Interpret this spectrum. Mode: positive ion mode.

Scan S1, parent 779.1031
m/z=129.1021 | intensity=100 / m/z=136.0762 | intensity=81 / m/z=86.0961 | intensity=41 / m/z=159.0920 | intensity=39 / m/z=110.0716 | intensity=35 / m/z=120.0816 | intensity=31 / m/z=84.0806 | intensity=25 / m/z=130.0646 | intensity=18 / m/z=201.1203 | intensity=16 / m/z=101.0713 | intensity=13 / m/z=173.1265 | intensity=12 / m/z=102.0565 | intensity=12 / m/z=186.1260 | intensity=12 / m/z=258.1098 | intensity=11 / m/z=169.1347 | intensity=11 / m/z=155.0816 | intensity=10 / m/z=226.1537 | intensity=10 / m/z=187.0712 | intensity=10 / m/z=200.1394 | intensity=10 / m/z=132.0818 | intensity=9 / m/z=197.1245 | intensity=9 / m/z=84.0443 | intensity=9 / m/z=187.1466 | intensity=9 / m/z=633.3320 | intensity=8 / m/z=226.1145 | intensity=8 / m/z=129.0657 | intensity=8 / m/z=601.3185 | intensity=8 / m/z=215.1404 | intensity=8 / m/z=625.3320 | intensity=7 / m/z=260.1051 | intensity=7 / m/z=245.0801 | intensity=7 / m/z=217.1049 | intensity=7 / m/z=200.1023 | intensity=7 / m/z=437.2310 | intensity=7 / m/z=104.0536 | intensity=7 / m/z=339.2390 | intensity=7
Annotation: By mass alone: 130.0646 C9H8N+, 110.0716 C5H8N3+, 101.0713 C4H9N2O+, 86.0961 C5H12N+, 84.0806 C5H10N+. Often a marker: 130.0646 (indole methylene), 110.0716 (histidine immonium), 86.0961 (leucine or isoleucine immonium); isomers are possible. Retention time: 4.0 min.

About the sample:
Organism or sample type: Homo sapiens
Acquired on: impact
Run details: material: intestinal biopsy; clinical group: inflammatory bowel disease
